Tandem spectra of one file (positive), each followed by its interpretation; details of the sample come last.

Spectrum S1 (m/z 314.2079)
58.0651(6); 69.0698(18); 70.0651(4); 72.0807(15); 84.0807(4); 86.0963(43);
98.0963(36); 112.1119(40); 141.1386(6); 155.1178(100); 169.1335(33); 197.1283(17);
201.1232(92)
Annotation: Assigned ions: 201.1232 C9H17N2O3+, 155.1178 C8H15N2O+, 86.0963 C5H12N+. Likely formula C15H27N3O4 ([M+H]+, ion C15H28N3O4+). Class: Carboxylic acids and derivatives. (p = 0.77). Retention time: 221 s.

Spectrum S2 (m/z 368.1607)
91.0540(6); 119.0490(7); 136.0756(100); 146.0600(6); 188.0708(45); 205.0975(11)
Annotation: Fragment formulas: 188.0708 C11H10NO2+, 136.0756 C8H10NO+. [M+H]+ of C20H21N3O4; probably YW dipeptide, NC(Cc1ccc(O)cc1)C(=O)NC(Cc1c[nH]c2ccccc12)C(=O)O or a near isomer. Class: Carboxylic acids and derivatives. (p = 0.75). Retention time: 222 s.
Candidates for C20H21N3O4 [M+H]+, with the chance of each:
- YW dipeptide, NC(Cc1ccc(O)cc1)C(=O)NC(Cc1c[nH]c2ccccc12)C(=O)O: 0.75
- none of these: 0.25

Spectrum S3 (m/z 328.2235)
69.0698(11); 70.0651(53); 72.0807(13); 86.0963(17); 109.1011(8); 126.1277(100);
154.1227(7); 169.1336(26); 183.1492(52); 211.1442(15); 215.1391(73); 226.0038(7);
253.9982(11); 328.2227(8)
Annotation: Fragment formulas: 215.1391 C10H19N2O3+, 126.1277 C8H16N+. Likely formula C16H29N3O4 ([M+H]+, ion C16H30N3O4+). Class: Carboxylic acids and derivatives. (p = 0.84). Retention time: 222 s.

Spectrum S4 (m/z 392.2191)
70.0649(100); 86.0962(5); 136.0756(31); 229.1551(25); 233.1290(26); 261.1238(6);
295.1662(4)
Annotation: Assigned ions: 233.1290 C13H17N2O2+, 229.1551 C11H21N2O3+, 136.0756 C8H10NO+, 70.0649 C4H8N+. Tentatively Pro-Tyr-Ile, CCC(C)C(NC(=O)C(Cc1ccc(O)cc1)NC(=O)C1CCCN1)C(=O)O or a related isomer (C20H29N3O5, [M+H]+). (p = 0.52). Retention time: 223 s.
Candidates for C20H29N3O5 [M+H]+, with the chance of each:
- Pro-Tyr-Leu, CC(C)CC(NC(=O)C(Cc1ccc(O)cc1)NC(=O)C1CCCN1)C(=O)O: 0.22
- Pro-Tyr-Ile, CCC(C)C(NC(=O)C(Cc1ccc(O)cc1)NC(=O)C1CCCN1)C(=O)O: 0.16
- none of these: 0.62

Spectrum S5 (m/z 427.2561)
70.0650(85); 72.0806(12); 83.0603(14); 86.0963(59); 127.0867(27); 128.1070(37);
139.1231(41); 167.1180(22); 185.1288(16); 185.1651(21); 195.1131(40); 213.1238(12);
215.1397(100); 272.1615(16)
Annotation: Fragment formulas: 215.1397 C10H19N2O3+, 70.0650 C4H8N+. Likely formula C20H34N4O6 ([M+H]+, ion C20H35N4O6+). Class: Polypeptides. (p = 0.86). Retention time: 223 s.
Candidates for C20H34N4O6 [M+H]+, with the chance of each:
- CC(=O)NC(CC(C)C)C(=O)NCC(=O)N1CCCC1C(=O)NC(C(=O)O)C(C)C (in silico): 0.12
- none of these: 0.88

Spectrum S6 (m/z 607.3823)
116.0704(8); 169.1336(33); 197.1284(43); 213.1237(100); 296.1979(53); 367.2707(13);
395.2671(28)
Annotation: Tentatively CC(C)C(NC(=O)C1CCCN1)C(=O)NC(C(=O)NC(C(=O)N1CCCC1C(=O)N1CCCC1C(=O)O)C(C)C)C(C)C or a related isomer (C30H50N6O7, [M+H]+). Class: Polypeptides. (p = 0.64). Retention time: 225 s.
Candidates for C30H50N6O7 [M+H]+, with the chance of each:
- CC(C)C(NC(=O)C1CCCN1)C(=O)NC(C(=O)NC(C(=O)N1CCCC1C(=O)N1CCCC1C(=O)O)C(C)C)C(C)C: 0.64
- CC(C)C(N)C(=O)N1CCCC1C(=O)NC(C(=O)NC(C(=O)N1CCCC1C(=O)N1CCCC1C(=O)O)C(C)C)C(C)C (in silico): 0.04
- none of these: 0.32

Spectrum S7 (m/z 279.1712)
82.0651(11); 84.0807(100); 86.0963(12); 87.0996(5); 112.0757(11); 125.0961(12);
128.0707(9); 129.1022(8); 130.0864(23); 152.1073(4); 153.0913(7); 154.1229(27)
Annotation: Fragments: 154.1229 C9H16NO+, 84.0807 C5H10N+. Likely formula C15H22N2O3 ([M+H]+, ion C15H23N2O3+). (p = 0.83). Retention time: 225 s.

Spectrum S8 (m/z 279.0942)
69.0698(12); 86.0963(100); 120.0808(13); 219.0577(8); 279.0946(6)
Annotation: Fragments with one fitting formula: 120.0808 C8H10N+, 86.0963 C5H12N+, 69.0698 C5H9+. Tentative formulas, best first: C8H15N4O7+ (score 0.44, explains 77%). Retention time: 226 s.

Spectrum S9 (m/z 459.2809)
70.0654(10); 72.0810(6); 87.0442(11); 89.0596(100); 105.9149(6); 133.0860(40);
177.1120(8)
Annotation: Fragments with one fitting formula: 133.0860 C6H13O3+, 89.0596 C4H9O2+, 87.0442 C4H7O2+. Retention time: 226 s.

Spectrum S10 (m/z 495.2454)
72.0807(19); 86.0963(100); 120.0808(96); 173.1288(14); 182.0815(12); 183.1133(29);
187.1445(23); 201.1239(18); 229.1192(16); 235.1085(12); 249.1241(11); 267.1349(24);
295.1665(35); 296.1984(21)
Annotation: Likely formula C23H34N4O8 ([M+H]+, ion C23H35N4O8+). Class: Polypeptides. This scan alone may not settle the call. (p = 0.85). Retention time: 228 s.

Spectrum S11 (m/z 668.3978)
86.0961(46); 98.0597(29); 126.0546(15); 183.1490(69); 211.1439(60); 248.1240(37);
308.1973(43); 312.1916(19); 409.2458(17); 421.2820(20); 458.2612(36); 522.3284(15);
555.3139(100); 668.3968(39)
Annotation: Peaks explained: 555.3139 C25H43N6O8+, 211.1439 C11H19N2O2+, 183.1490 C10H19N2O+, 86.0961 C5H12N+. Tentatively CCC(C)C(N)C(=O)N1CCCC1C(=O)N1CCCC1C(=O)NC(CC(C)C)C(=O)NC(C(=O)NC(CCC(N)=O)C(=O)O)C(C)O or a related isomer (C31H53N7O9, [M+H]+). Class: Polypeptides. (p = 0.52). Retention time: 229 s.
Candidates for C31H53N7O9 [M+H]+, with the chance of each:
- CCC(C)C(N)C(=O)N1CCCC1C(=O)N1CCCC1C(=O)NC(CC(C)C)C(=O)NC(C(=O)NC(CCC(N)=O)C(=O)O)C(C)O: 0.24
- none of these: 0.76

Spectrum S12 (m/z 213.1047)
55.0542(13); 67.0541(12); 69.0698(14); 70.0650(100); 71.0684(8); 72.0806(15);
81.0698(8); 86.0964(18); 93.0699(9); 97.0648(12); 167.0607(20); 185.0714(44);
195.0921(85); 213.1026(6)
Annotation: Fragment formulas: 195.0921 C13H11N2+, 70.0650 C4H8N+. Ion formula probably C13H13N2O+. (p = 0.89). Retention time: 229 s.

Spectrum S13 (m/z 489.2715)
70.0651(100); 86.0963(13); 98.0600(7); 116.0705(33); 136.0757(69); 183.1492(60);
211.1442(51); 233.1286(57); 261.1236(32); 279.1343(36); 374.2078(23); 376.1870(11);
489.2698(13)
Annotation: Fragment formulas: 136.0757 C8H10NO+, 70.0651 C4H8N+. Tentatively CC(C)CC(N)C(=O)N1CCCC1C(=O)NC(Cc1ccc(O)cc1)C(=O)N1CCCC1C(=O)O or a related isomer (C25H36N4O6, [M+H]+). Class: Polypeptides. (p = 0.51). Retention time: 230 s.
Candidates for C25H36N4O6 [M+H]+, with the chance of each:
- CC(C)CC(N)C(=O)N1CCCC1C(=O)NC(Cc1ccc(O)cc1)C(=O)N1CCCC1C(=O)O: 0.11
- none of these: 0.89

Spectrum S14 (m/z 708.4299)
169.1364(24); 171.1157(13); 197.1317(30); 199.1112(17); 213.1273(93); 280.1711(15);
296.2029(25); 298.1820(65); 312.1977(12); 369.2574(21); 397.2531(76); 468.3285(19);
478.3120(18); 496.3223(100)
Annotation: Fragments: 369.2574 C28H33+, 298.1820 C8H24N7O5+, 296.2029 C9H26N7O4+, 213.1273 C15H17O+, 199.1112 C14H15O+, 197.1317 C15H17+. Ion formula probably C34H58N7O9+. (p = 0.61). Retention time: 231 s.
Candidates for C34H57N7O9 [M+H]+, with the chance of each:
- CC(C)C(NC(=O)C(NC(=O)C1CCCN1C(=O)C(N)C(C)O)C(C)C)C(=O)NC(C(=O)N1CCCC1C(=O)N1CCCC1C(=O)O)C(C)C: 0.10
- none of these: 0.90

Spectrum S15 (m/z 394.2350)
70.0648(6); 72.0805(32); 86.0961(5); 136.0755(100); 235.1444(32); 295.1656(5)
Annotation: Fragments: 295.1656 C15H23N2O4+, 235.1444 C13H19N2O2+, 136.0755 C8H10NO+, 86.0961 C5H12N+, 72.0805 C4H10N+, 70.0648 C4H8N+. Tentatively Tyr-Val-Leu, CC(C)CC(NC(=O)C(NC(=O)C(N)Cc1ccc(O)cc1)C(C)C)C(=O)O or a related isomer (C20H31N3O5, [M+H]+). (p = 0.52). Retention time: 232 s.
Candidates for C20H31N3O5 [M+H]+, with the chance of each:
- Tyr-Val-Leu, CC(C)CC(NC(=O)C(NC(=O)C(N)Cc1ccc(O)cc1)C(C)C)C(=O)O: 0.25
- Tyr-Val-Ile, CCC(C)C(NC(=O)C(NC(=O)C(N)Cc1ccc(O)cc1)C(C)C)C(=O)O: 0.07
- none of these: 0.68

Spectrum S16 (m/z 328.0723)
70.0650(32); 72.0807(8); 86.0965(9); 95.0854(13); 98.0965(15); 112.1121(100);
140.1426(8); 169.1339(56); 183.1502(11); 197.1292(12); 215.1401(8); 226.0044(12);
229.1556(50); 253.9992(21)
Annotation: Fragments with one fitting formula: 112.1121 C7H14N+, 98.0965 C6H12N+, 70.0650 C4H8N+. Retention time: 233 s.

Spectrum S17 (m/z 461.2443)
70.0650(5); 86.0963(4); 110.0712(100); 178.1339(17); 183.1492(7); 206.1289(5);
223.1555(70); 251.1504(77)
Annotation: Fragments with one fitting formula: 110.0712 C5H8N3+, 70.0650 C4H8N+. Tentative formulas, best first: C20H37N4O6S+ (score 0.29, explains 96%). Retention time: 236 s.

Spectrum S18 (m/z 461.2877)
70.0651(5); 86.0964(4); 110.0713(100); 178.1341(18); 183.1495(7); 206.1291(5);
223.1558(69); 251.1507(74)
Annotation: Fragments with one fitting formula: 110.0713 C5H8N3+, 70.0651 C4H8N+. Tentative formulas, best first: C23H37N6O4+ (score 0.19, explains 100%). Retention time: 236 s.

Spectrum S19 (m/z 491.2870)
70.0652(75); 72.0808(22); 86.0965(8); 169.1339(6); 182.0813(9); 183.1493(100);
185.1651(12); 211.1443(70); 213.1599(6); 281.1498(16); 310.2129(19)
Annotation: Peaks explained: 310.2129 C16H28N3O3+, 281.1498 C14H21N2O4+, 211.1443 C11H19N2O2+, 183.1493 C10H19N2O+, 72.0808 C4H10N+, 70.0652 C4H8N+. Likely formula C25H38N4O6 ([M+H]+, ion C25H39N4O6+). Class: Polypeptides. (p = 0.86). Retention time: 237 s.

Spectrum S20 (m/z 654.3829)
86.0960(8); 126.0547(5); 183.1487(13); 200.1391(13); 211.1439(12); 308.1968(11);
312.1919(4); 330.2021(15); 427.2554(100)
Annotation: Peaks explained: 427.2554 C20H35N4O6+, 330.2021 C15H28N3O5+, 183.1487 C10H19N2O+. Tentatively CCC(C)C(NC(=O)C(N)CC(N)=O)C(=O)N1CCCC1C(=O)N1CCCC1C(=O)NC(CC(C)C)C(=O)NC(C(=O)O)C(C)O or a related isomer (C30H51N7O9, [M+H]+). Class: Polypeptides. (p = 0.50). Retention time: 238 s.
Candidates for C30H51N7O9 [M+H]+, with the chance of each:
- CCC(C)C(NC(=O)C(N)CC(N)=O)C(=O)N1CCCC1C(=O)N1CCCC1C(=O)NC(CC(C)C)C(=O)NC(C(=O)O)C(C)O: 0.50
- CC(C)CC(NC(=O)C1CCCN1C(=O)C1CCCN1C(=O)C(CC(C)C)NC(=O)C(N)CC(N)=O)C(=O)NC(C(=O)O)C(C)O: 0.06
- CCC(C)C(NC(=O)C1CCCN1C(=O)C1CCCN1C(=O)C(NC(=O)C(N)CC(N)=O)C(C)CC)C(=O)NC(C(=O)O)C(C)O (in silico): 0.03
- none of these: 0.41

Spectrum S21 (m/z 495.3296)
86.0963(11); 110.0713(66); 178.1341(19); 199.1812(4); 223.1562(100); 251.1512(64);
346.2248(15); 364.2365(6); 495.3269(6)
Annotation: Main product ions: 346.2248 C18H28N5O2+, 251.1512 C12H19N4O2+, 223.1562 C11H19N4O+, 178.1341 C10H16N3+, 110.0713 C5H8N3+, 86.0963 C5H12N+. Likely formula C24H42N6O5 ([M+H]+, ion C24H43N6O5+). (p = 0.83). Retention time: 238 s.

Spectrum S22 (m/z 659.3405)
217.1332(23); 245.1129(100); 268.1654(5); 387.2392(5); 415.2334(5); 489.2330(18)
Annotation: [M+H]+ of C32H46N6O9; probably CC(NC(=O)C(N)C(C)C)C(=O)N1CCCC1C(=O)NC(Cc1ccccc1)C(=O)N1CCCC1C(=O)NC(CCC(=O)O)C(=O)O or a near isomer. Class: Carboxylic acids and derivatives. (p = 0.79). Retention time: 239 s.
Candidates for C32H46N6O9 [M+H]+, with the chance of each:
- CC(NC(=O)C(N)C(C)C)C(=O)N1CCCC1C(=O)NC(Cc1ccccc1)C(=O)N1CCCC1C(=O)NC(CCC(=O)O)C(=O)O: 0.79
- none of these: 0.21

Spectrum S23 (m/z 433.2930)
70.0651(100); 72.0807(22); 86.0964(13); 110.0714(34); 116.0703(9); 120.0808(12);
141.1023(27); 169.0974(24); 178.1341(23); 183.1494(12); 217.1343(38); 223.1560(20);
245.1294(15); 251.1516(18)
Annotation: Fragments with one fitting formula: 141.1023 C7H13N2O+, 110.0714 C5H8N3+, 70.0651 C4H8N+. Tentative formulas, best first: C22H37N6O3+ (score 0.11, explains 97%). Retention time: 240 s.

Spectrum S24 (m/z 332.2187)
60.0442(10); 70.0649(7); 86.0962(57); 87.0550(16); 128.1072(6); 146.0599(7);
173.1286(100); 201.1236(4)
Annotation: Fragments: 173.1286 C8H17N2O2+, 87.0550 C3H7N2O+, 86.0962 C5H12N+, 60.0442 C2H6NO+. Tentatively Ser-Ile-Leu, CCC(C)C(NC(=O)C(N)CO)C(=O)NC(CC(C)C)C(=O)O or a related isomer (C15H29N3O5, [M+H]+). Class: Carboxylic acids and derivatives. (p = 0.51). Retention time: 240 s.
Candidates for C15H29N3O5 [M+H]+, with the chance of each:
- Ser-Ile-Ile, CCC(C)C(NC(=O)C(NC(=O)C(N)CO)C(C)CC)C(=O)O: 0.16
- Ser-Ile-Leu, CCC(C)C(NC(=O)C(N)CO)C(=O)NC(CC(C)C)C(=O)O: 0.10
- Ser-Leu-Leu, CC(C)CC(NC(=O)C(CC(C)C)NC(=O)C(N)CO)C(=O)O: 0.04
- Ser-Leu-Ile, CCC(C)C(NC(=O)C(CC(C)C)NC(=O)C(N)CO)C(=O)O: 0.04
- none of these: 0.66

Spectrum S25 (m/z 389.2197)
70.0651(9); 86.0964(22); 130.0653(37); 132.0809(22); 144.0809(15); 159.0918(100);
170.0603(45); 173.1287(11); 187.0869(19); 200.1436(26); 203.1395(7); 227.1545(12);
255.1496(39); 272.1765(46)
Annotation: Assigned ions: 272.1765 C16H22N3O+, 159.0918 C10H11N2+. Tentatively CC(C)CC(NC(=O)C(N)Cc1c[nH]c2ccccc12)C(=O)NC(C)C(=O)O or a related isomer (C20H28N4O4, [M+H]+). (p = 0.52). Retention time: 241 s.
Candidates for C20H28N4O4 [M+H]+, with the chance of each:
- CC(C)CC(NC(=O)C(N)Cc1c[nH]c2ccccc12)C(=O)NC(C)C(=O)O: 0.32
- CCC(C)C(NC(=O)C(N)Cc1c[nH]c2ccccc12)C(=O)NC(C)C(=O)O: 0.05
- none of these: 0.63

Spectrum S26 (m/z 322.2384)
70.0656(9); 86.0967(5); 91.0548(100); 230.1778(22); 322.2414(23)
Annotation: Peaks explained: 91.0548 C7H7+, 70.0656 C4H8N+. Ion formula probably C19H32NO3+. (p = 0.89). Retention time: 243 s.

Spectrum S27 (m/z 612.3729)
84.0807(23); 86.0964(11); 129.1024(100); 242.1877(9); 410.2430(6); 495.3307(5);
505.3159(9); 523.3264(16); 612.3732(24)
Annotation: Ion formula probably C28H50N7O8+. Another ion of the same compound would help confirm this. (p = 0.71). Retention time: 245 s.

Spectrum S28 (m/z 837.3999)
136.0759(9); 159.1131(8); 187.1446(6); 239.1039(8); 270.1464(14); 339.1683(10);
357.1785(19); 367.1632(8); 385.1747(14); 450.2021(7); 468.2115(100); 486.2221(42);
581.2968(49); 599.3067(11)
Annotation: Ion formula probably C35H58N8NaO14+. Another ion of the same compound would help confirm this. (p = 0.61). Retention time: 247 s.

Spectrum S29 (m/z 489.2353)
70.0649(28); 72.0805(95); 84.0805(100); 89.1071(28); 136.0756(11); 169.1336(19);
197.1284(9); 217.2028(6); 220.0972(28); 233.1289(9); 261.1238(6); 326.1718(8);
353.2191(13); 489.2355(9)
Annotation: Fragments: 84.0805 C5H10N+, 72.0805 C4H10N+, 70.0649 C4H8N+. Likely Cepaciachelin, NCCCCNC(=O)C(CCCCNC(=O)c1cccc(O)c1O)NC(=O)c1cccc(O)c1O (C24H32N4O7, [M+H]+). Class: Benzene and substituted derivatives. (p = 0.71). Retention time: 247 s.
Candidates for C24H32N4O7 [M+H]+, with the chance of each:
- Cepaciachelin, NCCCCNC(=O)C(CCCCNC(=O)c1cccc(O)c1O)NC(=O)c1cccc(O)c1O: 0.71
- none of these: 0.29

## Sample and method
Species: Burkholderia
Acquired on: Orbitrap ID-X
Study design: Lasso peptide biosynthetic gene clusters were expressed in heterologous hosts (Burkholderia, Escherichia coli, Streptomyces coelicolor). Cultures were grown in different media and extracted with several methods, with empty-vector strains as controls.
Preparation in this study: Culture extracts made by butanol extraction, XAD resin adsorption or methanol pellet extraction; non-targeted LC-MS/MS on an Orbitrap ID-X.
Medium: M20
Extract: butanol
Method: Orbitrap ID-X LC-MS/MS
Dataset: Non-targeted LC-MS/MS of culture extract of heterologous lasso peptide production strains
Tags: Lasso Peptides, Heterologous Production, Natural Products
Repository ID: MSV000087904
